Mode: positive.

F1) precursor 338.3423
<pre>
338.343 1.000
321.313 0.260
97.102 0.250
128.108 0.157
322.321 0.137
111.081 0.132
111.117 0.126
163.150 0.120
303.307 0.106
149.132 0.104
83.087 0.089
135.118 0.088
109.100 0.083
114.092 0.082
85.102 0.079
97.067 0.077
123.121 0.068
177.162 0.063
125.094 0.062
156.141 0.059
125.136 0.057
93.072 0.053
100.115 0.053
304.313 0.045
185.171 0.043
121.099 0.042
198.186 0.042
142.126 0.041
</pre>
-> A weak lead: FA 22:1 amide, C22H43NO, [M+H]+. (p = 0.53). Eluted at 451 s.
Peak assignments: 338.343: precursor; 321.313: C22H41O+ (loss of NH3); 198.186: C12H24NO+ (loss of C10H20); 149.132: C11H17+ (loss of C11H27NO); 135.118: C10H15+; 128.108: C7H14NO+; 114.092: C6H12NO+; 111.117: C8H15+; 111.081: C7H11O+; 109.100: C8H13+; 97.102: C7H13+; 85.102: C6H13+

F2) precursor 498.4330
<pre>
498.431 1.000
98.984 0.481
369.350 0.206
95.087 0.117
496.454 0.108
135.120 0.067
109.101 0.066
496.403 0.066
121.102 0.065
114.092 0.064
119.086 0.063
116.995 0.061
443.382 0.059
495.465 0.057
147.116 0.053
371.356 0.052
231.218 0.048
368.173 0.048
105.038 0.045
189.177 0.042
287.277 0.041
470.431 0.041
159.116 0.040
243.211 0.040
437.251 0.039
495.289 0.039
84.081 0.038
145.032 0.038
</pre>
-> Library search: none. Formula: undetermined. Eluted at 457 s.

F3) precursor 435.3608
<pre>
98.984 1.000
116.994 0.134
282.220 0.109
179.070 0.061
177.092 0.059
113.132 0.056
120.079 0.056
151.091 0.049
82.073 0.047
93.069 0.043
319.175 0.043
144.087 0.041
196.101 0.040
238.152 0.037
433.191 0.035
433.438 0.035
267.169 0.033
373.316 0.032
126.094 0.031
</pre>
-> Ion C24H52O4P+, likely [M+H]+ of C24H51O4P; structure open. Class: Organic phosphoric acids and derivatives. (p = 0.87). Eluted at 436 s.
Peak assignments: 113.132: C8H17+; 98.984: H4O4P+; 93.069: C7H9+
Chance of each structure for C24H51O4P [M+H]+: Tris(2-ethylhexyl)phosphate, CCCCC(CC)COP(=O)(OCC(CC)CCCC)OCC(CC)CCCC, p=0.30; dodecyl dihexyl phosphate, CCCCCCCCCCCCOP(=O)(OCCCCCC)OCCCCCC, p=0.05; something else, p=0.65

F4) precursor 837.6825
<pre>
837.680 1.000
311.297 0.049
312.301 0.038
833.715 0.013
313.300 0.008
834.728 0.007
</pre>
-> Tentative composition C48H94NaO9+. Eluted at 451 s.

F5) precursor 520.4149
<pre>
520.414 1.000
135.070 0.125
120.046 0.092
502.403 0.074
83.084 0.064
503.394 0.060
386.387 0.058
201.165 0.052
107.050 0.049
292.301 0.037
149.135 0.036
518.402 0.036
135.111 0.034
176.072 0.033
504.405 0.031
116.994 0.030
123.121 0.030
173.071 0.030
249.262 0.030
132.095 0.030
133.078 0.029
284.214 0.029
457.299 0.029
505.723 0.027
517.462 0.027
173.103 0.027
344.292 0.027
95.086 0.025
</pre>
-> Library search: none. Formula: undetermined. Losses from the precursor: H2O to 502.403. Eluted at 459 s.

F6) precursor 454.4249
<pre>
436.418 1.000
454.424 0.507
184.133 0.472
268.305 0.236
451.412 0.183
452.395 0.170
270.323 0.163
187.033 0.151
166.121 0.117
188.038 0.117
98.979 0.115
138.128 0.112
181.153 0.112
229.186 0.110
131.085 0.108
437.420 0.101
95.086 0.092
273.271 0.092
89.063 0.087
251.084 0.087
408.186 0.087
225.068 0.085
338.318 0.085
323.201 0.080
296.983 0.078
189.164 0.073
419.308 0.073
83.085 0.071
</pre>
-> Ion formula C28H56NO3+; adduct and structure open. Eluted at 442 s.

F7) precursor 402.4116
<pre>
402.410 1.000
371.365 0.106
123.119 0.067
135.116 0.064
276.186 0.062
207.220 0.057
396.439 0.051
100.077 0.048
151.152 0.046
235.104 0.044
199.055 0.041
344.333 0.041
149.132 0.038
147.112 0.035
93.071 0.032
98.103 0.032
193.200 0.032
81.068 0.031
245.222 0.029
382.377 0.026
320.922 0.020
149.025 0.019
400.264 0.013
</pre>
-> Tentative composition C28H52N+. A better scan would help confirm this. Eluted at 439 s.

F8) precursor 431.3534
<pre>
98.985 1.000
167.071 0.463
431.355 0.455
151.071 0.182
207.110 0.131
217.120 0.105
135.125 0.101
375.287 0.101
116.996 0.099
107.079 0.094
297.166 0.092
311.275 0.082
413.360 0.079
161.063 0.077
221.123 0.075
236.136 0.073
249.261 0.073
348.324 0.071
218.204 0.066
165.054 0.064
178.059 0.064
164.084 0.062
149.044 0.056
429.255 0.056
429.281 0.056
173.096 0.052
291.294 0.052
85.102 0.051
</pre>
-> Tentative composition C28H47O3+. A better scan would help confirm this. Much of the strong signal is not assigned to this ion. Eluted at 467 s.

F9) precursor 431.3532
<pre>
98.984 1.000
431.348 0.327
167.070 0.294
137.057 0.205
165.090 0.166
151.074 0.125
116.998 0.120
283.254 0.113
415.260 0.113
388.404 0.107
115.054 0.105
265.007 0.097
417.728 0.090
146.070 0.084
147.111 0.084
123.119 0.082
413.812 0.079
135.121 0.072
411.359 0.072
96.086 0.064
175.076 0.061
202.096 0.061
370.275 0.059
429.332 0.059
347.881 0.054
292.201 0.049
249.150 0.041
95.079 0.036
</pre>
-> Tentative composition C28H47O3+. A better scan would help confirm this. Much of the strong signal is not assigned to this ion. Eluted at 459 s.

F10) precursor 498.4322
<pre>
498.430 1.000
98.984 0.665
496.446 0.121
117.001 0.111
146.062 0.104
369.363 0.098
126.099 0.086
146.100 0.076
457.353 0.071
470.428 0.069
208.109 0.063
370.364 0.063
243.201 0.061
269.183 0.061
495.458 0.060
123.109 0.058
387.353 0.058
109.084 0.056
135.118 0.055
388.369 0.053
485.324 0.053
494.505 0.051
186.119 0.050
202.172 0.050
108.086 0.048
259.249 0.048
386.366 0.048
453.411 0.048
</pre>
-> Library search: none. Formula: undetermined. Eluted at 458 s.

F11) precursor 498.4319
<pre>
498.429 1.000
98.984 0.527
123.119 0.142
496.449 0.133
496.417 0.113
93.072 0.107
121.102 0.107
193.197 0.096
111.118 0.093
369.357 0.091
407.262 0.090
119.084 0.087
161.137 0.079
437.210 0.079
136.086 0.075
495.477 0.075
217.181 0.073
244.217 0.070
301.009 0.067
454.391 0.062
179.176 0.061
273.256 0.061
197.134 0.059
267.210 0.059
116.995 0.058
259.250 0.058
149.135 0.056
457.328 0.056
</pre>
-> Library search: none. Formula: undetermined. Eluted at 459 s.

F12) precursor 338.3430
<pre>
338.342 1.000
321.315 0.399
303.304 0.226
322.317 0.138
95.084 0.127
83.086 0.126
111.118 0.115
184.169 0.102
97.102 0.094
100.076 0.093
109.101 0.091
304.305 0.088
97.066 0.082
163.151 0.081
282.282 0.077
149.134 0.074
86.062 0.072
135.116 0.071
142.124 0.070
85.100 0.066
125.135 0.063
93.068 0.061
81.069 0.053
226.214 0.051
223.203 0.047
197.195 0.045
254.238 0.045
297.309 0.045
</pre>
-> Probably FA 22:1 amide, C22H43NO, as [M+H]+. (p = 0.74). Eluted at 447 s.
Peak assignments: 338.342: precursor; 321.315: C22H41O+ (loss of NH3); 303.304: C22H39+ (loss of H2O + NH3); 184.169: C11H22NO+ (loss of C11H22); 135.116: C10H15+; 109.101: C8H13+; 100.076: C5H10NO+; 97.102: C7H13+; 97.066: C6H9O+; 85.100: C6H13+; 83.086: C6H11+; 81.069: C6H9+

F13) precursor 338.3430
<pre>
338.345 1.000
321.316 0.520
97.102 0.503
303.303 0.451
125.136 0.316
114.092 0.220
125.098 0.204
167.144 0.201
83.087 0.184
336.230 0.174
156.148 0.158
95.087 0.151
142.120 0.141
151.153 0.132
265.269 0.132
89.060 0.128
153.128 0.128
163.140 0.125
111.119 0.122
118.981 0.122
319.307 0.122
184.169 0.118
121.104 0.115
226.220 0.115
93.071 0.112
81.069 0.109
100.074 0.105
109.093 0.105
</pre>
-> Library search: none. Ranked ion formulas (unconfirmed): C22H44NO+ (score 0.54, explains 29%). Top candidate: [M+H]+ of C22H43NO. If C22H44NO+: assigned ions: 321.316 C22H41O+, 303.303 C22H39+, 184.169 C11H22NO+, 114.092 C6H12NO+, 97.102 C7H13+, 81.069 C6H9+. Losses from the precursor: NH3 to 321.316. Eluted at 446 s.

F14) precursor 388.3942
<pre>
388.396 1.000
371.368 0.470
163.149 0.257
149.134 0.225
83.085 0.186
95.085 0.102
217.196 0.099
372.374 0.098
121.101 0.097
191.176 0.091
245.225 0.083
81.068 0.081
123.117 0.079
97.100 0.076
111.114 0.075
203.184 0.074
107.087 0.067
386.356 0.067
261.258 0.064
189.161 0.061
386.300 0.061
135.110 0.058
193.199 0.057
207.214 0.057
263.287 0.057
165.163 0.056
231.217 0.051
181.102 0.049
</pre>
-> Ion formula C27H50N+; adduct and structure open. A better scan would help confirm this. Eluted at 436 s.

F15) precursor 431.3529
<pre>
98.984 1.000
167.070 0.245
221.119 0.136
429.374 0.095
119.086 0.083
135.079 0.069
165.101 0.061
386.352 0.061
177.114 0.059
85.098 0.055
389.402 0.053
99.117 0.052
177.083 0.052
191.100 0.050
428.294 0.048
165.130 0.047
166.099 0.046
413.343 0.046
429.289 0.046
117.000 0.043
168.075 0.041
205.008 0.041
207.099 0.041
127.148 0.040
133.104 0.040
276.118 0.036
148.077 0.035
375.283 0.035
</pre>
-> Tentative composition C28H47O3+. A better scan would help confirm this. Much of the strong signal is not assigned to this ion. Eluted at 466 s.

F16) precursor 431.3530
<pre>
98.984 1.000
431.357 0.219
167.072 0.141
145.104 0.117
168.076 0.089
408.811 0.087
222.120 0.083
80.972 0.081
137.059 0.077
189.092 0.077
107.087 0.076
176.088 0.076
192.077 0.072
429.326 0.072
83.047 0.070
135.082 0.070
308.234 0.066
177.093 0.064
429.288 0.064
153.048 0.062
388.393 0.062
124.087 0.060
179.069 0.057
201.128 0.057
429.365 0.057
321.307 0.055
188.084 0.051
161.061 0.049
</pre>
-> Tentative composition C28H47O3+. A better scan would help confirm this. Much of the strong signal is not assigned to this ion. Eluted at 456 s.

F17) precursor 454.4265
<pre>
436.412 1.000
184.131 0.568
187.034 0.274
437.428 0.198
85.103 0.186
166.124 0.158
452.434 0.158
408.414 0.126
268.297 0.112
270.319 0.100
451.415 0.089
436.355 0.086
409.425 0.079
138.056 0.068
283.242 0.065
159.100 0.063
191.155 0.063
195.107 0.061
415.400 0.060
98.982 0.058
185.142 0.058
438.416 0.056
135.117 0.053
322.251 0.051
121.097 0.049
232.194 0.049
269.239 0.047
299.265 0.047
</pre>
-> Ion formula C28H56NO3+; adduct and structure open. Eluted at 441 s.

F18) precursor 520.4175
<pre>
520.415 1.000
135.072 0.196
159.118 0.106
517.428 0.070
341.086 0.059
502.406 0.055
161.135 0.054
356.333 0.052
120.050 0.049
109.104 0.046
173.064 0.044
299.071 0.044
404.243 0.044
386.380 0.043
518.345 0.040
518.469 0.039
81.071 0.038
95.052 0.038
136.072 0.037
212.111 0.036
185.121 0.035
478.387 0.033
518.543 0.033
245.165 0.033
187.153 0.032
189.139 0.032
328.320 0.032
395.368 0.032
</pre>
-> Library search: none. Formula: undetermined. Losses from the precursor: H2O to 502.406. Eluted at 458 s.

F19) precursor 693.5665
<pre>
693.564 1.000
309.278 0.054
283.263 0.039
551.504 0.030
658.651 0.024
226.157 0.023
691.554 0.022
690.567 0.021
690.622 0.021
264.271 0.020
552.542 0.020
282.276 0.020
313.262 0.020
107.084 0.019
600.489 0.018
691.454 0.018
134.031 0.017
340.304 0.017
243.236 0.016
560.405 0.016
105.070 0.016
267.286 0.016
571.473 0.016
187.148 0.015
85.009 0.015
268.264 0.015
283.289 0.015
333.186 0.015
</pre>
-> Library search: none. Formula: undetermined. Eluted at 467 s.

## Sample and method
MS platform: maXis
Run details: run type: blank
Data set: AMG 500 09202016
Keywords: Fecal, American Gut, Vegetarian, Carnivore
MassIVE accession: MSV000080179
